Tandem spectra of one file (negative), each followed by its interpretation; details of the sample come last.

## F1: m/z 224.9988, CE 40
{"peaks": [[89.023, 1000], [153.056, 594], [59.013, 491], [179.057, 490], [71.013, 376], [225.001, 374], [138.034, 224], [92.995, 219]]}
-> Unassigned. The spectrum may be mixed. Eluted at 3.1 min.

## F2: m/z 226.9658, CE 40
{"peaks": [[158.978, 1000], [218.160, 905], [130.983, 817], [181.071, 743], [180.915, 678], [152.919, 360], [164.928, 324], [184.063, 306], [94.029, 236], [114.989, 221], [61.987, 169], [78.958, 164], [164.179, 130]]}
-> Reads as inorganic or metal-containing ion. A better scan would help confirm this. The spectrum may be mixed. Eluted at 3.1 min.

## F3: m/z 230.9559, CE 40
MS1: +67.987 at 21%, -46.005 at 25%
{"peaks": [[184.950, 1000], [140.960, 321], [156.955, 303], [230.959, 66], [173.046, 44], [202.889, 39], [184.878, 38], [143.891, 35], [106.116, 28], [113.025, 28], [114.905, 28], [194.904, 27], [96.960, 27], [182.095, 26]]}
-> Reads as inorganic or metal-containing ion. Eluted at 3.0 min.

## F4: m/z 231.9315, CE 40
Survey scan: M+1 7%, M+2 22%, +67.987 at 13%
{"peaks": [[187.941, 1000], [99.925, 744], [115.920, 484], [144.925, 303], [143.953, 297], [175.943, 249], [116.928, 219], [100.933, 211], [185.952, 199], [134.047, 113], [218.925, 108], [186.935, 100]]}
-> Reads as inorganic or metal-containing ion. Eluted at 3.1 min.

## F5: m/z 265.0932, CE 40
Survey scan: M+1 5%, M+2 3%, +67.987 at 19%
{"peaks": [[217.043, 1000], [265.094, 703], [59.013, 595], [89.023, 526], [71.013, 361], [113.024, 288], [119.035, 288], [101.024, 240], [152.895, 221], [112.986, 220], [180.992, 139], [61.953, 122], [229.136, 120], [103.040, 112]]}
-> Neutral losses: C6H10O4 to 119.035, C6H10O5 to 103.040. Eluted at 3.2 min.

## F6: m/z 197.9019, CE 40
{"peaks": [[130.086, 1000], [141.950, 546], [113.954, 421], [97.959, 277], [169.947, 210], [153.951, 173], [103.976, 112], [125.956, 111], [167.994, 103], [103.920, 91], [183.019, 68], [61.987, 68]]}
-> Reads as inorganic or metal-containing ion. The spectrum may be mixed. Eluted at 3.2 min.

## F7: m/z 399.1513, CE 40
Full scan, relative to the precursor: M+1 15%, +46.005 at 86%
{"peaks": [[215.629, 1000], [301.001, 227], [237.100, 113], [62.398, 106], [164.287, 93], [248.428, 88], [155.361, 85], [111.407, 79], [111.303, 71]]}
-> Tentative composition C15H27O12-. A better scan would help confirm this. Some main peaks are unassigned, so the spectrum may be mixed. Eluted at 3.2 min.

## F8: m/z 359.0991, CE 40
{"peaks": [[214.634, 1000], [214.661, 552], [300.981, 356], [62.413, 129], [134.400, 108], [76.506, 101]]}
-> Tentative composition C15H19O10-. A better scan would help confirm this. Some main peaks are unassigned, so the spectrum may be mixed. Eluted at 3.1 min.

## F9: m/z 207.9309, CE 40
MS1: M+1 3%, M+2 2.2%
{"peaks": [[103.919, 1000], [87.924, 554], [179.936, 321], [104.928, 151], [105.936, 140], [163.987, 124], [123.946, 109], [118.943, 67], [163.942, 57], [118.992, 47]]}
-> Reads as inorganic or metal-containing ion. Eluted at 3.1 min.

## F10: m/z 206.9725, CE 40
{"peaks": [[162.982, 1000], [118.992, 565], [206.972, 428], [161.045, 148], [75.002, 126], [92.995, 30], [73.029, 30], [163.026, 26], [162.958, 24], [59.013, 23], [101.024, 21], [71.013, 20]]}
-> Neutral losses: CO2 to 162.982. The spectrum may be mixed. Eluted at 3.2 min.

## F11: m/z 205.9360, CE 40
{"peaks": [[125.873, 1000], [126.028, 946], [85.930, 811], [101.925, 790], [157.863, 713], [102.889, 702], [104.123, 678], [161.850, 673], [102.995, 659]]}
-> Reads as inorganic or metal-containing ion. Eluted at 3.2 min.

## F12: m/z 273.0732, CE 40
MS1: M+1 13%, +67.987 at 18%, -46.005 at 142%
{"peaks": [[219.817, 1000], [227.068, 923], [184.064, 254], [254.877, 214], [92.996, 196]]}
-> Tentative composition C10H13N2O7-. A better scan would help confirm this. Some main peaks are unassigned, so the spectrum may be mixed. Eluted at 3.1 min.

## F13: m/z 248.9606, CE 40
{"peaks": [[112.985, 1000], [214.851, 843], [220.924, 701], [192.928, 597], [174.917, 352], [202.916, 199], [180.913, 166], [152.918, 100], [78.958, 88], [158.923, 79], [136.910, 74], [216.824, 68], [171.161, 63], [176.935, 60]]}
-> Reads as inorganic or metal-containing ion. The spectrum may be mixed. Eluted at 3.1 min.

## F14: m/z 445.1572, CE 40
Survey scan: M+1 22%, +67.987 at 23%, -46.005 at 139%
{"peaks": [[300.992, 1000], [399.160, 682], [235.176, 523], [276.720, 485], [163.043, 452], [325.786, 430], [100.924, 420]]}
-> Tentative composition C16H29O14-. A better scan would help confirm this. Some main peaks are unassigned, so the spectrum may be mixed. Eluted at 3.1 min.

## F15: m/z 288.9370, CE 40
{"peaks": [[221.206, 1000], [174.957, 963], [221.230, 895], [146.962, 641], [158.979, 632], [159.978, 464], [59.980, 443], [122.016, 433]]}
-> Reads as inorganic or metal-containing ion. Eluted at 3.1 min.

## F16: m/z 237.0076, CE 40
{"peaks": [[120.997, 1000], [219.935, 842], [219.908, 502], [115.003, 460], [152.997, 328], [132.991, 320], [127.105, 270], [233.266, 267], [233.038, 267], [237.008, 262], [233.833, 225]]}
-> Composition C7H9O7S-; not identified further. A better scan would help confirm this. Some main peaks are unassigned, so the spectrum may be mixed. The spectrum may be mixed. Eluted at 3.2 min.

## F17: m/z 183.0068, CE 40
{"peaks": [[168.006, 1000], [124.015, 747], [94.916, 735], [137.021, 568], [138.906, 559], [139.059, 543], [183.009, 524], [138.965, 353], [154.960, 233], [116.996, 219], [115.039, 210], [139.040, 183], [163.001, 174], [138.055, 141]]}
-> No annotation. The spectrum may be mixed. Eluted at 3.1 min.

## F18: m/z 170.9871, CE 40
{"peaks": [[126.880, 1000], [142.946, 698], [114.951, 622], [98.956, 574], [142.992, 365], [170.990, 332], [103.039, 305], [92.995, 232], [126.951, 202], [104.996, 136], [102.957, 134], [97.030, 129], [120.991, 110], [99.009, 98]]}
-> Tentative composition C5F5O-. The call may need more than this one scan. Some main peaks are unassigned, so the spectrum may be mixed. The spectrum may be mixed. Eluted at 3.2 min.

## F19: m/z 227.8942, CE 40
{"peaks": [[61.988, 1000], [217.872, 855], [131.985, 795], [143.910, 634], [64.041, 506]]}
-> Reads as inorganic or metal-containing ion. The spectrum may be mixed. Eluted at 3.1 min.

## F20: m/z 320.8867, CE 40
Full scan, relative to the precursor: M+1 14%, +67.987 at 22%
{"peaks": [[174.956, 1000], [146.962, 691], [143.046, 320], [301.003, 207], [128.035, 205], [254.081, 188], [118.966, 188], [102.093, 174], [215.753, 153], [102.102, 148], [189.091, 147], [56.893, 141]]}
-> Reads as inorganic or metal-containing ion. Eluted at 3.0 min.

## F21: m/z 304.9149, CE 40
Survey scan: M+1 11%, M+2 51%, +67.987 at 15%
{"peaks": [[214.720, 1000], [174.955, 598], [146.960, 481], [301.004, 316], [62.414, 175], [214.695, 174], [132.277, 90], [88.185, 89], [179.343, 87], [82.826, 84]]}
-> Reads as inorganic or metal-containing ion. A better scan would help confirm this. Eluted at 3.1 min.

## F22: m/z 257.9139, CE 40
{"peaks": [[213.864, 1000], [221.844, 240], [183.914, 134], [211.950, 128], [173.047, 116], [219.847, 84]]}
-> Reads as inorganic or metal-containing ion. The spectrum may be mixed. Eluted at 3.1 min.

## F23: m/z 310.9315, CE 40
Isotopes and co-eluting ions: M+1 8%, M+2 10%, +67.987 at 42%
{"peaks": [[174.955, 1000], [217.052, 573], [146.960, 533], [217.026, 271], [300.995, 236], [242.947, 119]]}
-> Reads as inorganic or metal-containing ion. Eluted at 3.1 min.

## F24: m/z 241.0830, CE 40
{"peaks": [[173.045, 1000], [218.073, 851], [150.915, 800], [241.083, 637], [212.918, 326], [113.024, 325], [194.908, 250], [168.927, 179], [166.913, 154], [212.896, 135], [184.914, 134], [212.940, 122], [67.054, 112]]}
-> No annotation. The spectrum may be mixed. Eluted at 3.1 min.

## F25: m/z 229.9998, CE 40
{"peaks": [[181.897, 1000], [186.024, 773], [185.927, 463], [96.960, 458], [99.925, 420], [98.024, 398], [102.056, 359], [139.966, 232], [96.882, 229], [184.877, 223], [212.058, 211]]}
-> Unknown. The spectrum may be mixed. Eluted at 3.1 min.

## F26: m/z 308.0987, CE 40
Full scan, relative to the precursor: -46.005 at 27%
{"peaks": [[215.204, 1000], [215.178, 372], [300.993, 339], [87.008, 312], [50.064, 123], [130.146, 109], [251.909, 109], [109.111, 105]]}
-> Tentative composition C11H18NO9-. A better scan would help confirm this. Some main peaks are unassigned, so the spectrum may be mixed. Eluted at 3.1 min.

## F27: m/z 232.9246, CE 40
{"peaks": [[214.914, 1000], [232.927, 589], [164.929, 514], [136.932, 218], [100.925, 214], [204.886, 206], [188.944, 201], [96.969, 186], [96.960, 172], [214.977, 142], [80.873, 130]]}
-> Reads as inorganic or metal-containing ion. The spectrum may be mixed. Eluted at 3.1 min.

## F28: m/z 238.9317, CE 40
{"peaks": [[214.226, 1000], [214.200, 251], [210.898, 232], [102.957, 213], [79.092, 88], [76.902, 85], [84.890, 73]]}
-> Reads as inorganic or metal-containing ion. A better scan would help confirm this. The spectrum may be mixed. Eluted at 3.1 min.

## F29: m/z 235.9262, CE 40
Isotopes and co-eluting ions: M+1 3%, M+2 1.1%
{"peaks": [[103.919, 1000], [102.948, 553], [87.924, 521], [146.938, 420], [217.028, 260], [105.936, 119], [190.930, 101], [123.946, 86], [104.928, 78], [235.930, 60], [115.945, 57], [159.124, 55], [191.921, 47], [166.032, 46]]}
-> Reads as inorganic or metal-containing ion. Eluted at 3.1 min.

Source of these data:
Organism or sample type: Triticum aestivum
Instrument: Thermo Q Exactive HF-X Orbitrap
Sample: extract: 80% methanol; material: grain; strain: Zhengmai 7698; method: negative polarity, C18; sample source: wheat grains; cultivar: ZM7698
Project: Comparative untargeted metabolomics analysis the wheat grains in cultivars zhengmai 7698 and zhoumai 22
